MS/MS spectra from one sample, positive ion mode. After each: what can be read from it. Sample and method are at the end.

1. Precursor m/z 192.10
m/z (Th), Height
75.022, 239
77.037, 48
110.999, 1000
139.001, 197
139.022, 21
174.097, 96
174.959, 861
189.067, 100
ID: Reads as inorganic or metal-containing ion. A better scan would help confirm this. (p = 0.78). RT = 10.5 min

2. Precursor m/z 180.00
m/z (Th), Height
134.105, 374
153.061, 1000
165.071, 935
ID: Reads as inorganic or metal-containing ion. A better scan would help confirm this. (p = 0.78). RT = 10.5 min

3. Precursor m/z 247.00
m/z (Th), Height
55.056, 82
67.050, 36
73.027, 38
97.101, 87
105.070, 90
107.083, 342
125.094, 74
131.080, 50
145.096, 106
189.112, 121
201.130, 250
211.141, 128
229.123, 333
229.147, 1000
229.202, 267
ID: No confident match or formula. RT = 10.5 min

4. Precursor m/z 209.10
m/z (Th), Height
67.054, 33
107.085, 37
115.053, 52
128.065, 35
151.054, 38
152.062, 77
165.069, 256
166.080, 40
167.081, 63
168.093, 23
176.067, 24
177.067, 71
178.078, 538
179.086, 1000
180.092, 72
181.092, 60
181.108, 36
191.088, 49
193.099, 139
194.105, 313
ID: Reads as inorganic or metal-containing ion. A better scan would help confirm this. (p = 0.78). RT = 10.5 min

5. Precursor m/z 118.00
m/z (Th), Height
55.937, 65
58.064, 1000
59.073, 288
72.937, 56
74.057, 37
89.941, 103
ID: Reads as inorganic or metal-containing ion. A better scan would help confirm this. (p = 0.78). RT = 10.5 min

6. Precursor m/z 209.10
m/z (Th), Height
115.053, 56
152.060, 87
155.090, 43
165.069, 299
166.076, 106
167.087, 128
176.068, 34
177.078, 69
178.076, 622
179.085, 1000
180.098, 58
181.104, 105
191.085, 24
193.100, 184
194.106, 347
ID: Reads as inorganic or metal-containing ion. A better scan would help confirm this. (p = 0.78). RT = 10.5 min

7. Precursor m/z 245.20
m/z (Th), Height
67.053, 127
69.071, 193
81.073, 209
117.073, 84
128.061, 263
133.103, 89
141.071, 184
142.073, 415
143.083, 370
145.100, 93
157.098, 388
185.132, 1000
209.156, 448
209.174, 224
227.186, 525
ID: Reads as inorganic or metal-containing ion. A better scan would help confirm this. (p = 0.78). RT = 10.5 min

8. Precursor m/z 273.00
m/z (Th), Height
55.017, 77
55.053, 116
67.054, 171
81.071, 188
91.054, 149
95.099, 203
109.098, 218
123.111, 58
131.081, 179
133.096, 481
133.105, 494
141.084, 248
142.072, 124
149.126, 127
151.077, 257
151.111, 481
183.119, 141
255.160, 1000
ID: Low-mass fragments fit 67.054 C5H7+. RT = 10.5 min

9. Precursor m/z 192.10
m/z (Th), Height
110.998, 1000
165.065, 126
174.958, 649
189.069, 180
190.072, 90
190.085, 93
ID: Reads as inorganic or metal-containing ion. A better scan would help confirm this. (p = 0.78). RT = 10.5 min

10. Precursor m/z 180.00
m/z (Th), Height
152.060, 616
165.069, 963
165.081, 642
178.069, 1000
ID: Reads as inorganic or metal-containing ion. A better scan would help confirm this. (p = 0.78). RT = 10.5 min

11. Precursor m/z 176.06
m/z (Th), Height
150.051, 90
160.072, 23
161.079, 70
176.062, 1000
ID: Reads as inorganic or metal-containing ion. A better scan would help confirm this. (p = 0.78). RT = 10.5 min

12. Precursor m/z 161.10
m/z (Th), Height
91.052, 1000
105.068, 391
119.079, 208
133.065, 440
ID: Reads as inorganic or metal-containing ion. A better scan would help confirm this. (p = 0.78). RT = 10.5 min

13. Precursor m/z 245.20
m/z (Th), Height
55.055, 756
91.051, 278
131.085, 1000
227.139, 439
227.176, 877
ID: Reads as inorganic or metal-containing ion. A better scan would help confirm this. (p = 0.78). RT = 10.5 min

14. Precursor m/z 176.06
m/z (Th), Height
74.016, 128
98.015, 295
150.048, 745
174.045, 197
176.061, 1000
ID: Reads as inorganic or metal-containing ion. A better scan would help confirm this. (p = 0.78). RT = 10.5 min

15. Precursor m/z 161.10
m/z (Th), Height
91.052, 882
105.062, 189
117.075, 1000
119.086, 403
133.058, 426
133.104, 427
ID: Reads as inorganic or metal-containing ion. A better scan would help confirm this. (p = 0.78). RT = 10.5 min

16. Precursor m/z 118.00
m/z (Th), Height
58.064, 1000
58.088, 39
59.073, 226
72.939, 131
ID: Reads as inorganic or metal-containing ion. A better scan would help confirm this. (p = 0.78). RT = 10.5 min

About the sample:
Source: Mus musculus
Acquired on: ABI Sciex 5600 TripleTOF
Preparation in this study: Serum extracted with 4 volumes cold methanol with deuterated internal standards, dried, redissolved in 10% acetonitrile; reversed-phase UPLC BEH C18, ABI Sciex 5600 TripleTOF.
Material: serum
Treatment: none (chow diet)
Genotype: Ahr heterozygous (Ahr+/-)
Sample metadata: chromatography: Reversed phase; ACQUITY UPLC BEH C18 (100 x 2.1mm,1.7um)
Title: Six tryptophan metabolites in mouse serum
